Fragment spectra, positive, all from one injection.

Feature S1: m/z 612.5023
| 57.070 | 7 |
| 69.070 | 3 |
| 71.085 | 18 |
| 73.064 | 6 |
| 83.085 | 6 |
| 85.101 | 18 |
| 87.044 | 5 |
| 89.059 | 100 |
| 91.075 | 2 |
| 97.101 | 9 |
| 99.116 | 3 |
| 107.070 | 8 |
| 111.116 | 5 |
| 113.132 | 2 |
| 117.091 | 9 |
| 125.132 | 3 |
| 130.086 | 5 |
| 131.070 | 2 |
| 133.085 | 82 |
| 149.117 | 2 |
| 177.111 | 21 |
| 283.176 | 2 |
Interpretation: [M+NH4]+ of C32H66O9; a weak lead is CCCCCCCCCCCCCCCCOCCOCCOCCOCCOCCOCCOCCOCCO or something close to it. Likely class: Organooxygen compounds. tR 11.1 min.
Candidates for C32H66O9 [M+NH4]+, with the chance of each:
- 0.70 CCCCCCCCCCCCCCCCOCCOCCOCCOCCOCCOCCOCCOCCO
- 0.30 not listed
Peak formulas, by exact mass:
- m/z 117.091 C6H13O2+
- m/z 111.116 C8H15+
- m/z 107.070 C4H11O3+
- m/z 97.101 C7H13+
- m/z 87.044 C4H7O2+
- m/z 85.101 C6H13+
- m/z 83.085 C6H11+
- m/z 73.064 C4H9O+
- m/z 71.085 C5H11+
- m/z 57.070 C4H9+

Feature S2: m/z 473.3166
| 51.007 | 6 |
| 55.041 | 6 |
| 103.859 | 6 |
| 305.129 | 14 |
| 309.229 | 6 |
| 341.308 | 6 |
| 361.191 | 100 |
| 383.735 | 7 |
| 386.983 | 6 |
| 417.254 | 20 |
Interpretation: Tentative composition C29H46O3P+. tR 11.2 min.
Candidates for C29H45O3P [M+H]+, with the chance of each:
- 0.30 CC(C)(C)c1ccc(OP(C)(=O)Oc2ccc(C(C)(C)C)cc2C(C)(C)C)c(C(C)(C)C)c1
- 0.11 bis(2,4-ditert-butylphenyl) methyl phosphite, COP(Oc1ccc(C(C)(C)C)cc1C(C)(C)C)Oc1ccc(C(C)(C)C)cc1C(C)(C)C
- 0.04 Cc1cc(C(C)(C)C)c(OP(O)Oc2ccc(C(C)(C)C)cc2C(C)(C)C)c(C(C)(C)C)c1
- 0.03 Cc1cc(C(C)(C)C)cc(C(C)(C)C)c1OP(O)Oc1ccc(C(C)(C)C)cc1C(C)(C)C
- 0.52 not listed
Peak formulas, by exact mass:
- m/z 417.254 C25H38O3P+ loss of C4H8
- m/z 361.191 C21H30O3P+
- m/z 305.129 C17H22O3P+

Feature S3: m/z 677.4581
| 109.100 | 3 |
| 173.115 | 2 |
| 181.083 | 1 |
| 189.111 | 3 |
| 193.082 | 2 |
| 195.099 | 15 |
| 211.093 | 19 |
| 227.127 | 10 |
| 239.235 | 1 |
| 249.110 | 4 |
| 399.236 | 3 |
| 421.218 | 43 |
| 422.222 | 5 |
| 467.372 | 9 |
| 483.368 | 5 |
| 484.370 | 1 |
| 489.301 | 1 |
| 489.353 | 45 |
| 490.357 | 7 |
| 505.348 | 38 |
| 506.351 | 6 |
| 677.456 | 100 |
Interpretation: Tentative composition C37H66NaO9+. tR 11.3 min.
Peak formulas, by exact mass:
- m/z 677.456 precursor
- m/z 505.348 C28H50NaO6+
- m/z 489.353 C28H50NaO5+
- m/z 467.372 C28H51O5+
- m/z 421.218 C21H34NaO7+
- m/z 399.236 C21H35O7+
- m/z 227.127 C12H19O4+
- m/z 211.093 C9H16NaO4+
- m/z 195.099 C9H16NaO3+
- m/z 193.082 C9H14NaO3+
- m/z 189.111 C9H17O4+
- m/z 173.115 C9H17O3+
- m/z 109.100 C8H13+

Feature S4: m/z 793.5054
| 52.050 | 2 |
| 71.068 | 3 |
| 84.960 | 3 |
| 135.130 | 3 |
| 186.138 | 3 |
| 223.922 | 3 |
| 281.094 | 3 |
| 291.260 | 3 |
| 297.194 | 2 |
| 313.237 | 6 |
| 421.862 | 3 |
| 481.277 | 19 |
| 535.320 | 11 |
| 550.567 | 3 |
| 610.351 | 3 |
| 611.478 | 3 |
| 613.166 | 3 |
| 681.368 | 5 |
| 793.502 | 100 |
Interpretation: Tentative composition C42H74NaO12+. A better scan would help confirm this. tR 11.4 min.

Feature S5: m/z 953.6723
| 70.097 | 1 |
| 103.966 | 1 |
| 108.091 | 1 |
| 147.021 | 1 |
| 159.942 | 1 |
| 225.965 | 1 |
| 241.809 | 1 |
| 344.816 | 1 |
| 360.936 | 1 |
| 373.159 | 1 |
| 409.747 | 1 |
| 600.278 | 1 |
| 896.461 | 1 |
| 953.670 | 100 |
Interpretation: Tentative composition C48H98NaO16+. This ion alone may not settle the call. tR 11.5 min.

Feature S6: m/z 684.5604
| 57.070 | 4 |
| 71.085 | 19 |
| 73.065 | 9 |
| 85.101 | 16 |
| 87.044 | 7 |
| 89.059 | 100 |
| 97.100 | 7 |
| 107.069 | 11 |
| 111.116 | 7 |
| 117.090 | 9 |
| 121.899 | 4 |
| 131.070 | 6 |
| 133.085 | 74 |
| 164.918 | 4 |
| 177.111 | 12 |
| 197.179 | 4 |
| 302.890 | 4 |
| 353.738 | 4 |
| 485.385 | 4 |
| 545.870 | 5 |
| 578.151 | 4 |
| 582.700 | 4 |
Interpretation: [M+NH4]+ of C36H74O10; a weak lead is CCCCCCCCCCCCCCCCCCOCCOCCOCCOCCOCCOCCOCCOCCOCCO or something close to it. Likely class: Organooxygen compounds. tR 11.6 min.
Candidates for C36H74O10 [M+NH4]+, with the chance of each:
- 0.53 CCCCCCCCCCCCCCCCCCOCCOCCOCCOCCOCCOCCOCCOCCOCCO
- 0.47 not listed
Peak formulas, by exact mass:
- m/z 131.070 C6H11O3+
- m/z 117.090 C6H13O2+
- m/z 111.116 C8H15+
- m/z 107.069 C4H11O3+
- m/z 97.100 C7H13+
- m/z 87.044 C4H7O2+
- m/z 85.101 C6H13+
- m/z 73.065 C4H9O+
- m/z 71.085 C5H11+
- m/z 57.070 C4H9+

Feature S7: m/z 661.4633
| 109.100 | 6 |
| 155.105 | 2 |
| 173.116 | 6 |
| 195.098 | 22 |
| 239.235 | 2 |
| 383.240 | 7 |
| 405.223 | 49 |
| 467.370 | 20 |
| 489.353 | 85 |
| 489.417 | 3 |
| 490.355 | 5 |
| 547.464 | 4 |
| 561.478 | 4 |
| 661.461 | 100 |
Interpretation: Tentative composition C37H66NaO8+. tR 11.7 min.
Peak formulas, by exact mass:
- m/z 661.461 precursor
- m/z 489.353 C28H50NaO5+
- m/z 405.223 C21H34NaO6+
- m/z 383.240 C21H35O6+
- m/z 195.098 C9H16NaO3+
- m/z 173.116 C9H17O3+
- m/z 109.100 C8H13+

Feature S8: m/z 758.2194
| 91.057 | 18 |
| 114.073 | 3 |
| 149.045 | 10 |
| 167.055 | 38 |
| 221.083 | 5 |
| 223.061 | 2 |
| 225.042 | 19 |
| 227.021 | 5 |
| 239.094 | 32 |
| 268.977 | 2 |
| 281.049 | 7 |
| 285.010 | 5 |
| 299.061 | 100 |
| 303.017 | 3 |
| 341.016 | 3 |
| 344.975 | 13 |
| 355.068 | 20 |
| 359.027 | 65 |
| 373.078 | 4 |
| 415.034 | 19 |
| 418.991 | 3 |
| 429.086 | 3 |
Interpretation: Reads as siloxane background ion. tR 11.8 min.

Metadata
Source given for the study: environmental samples
MS platform: LTQ Orbitrap Elite
Sample: material: sea spray aerosol on filter
Study: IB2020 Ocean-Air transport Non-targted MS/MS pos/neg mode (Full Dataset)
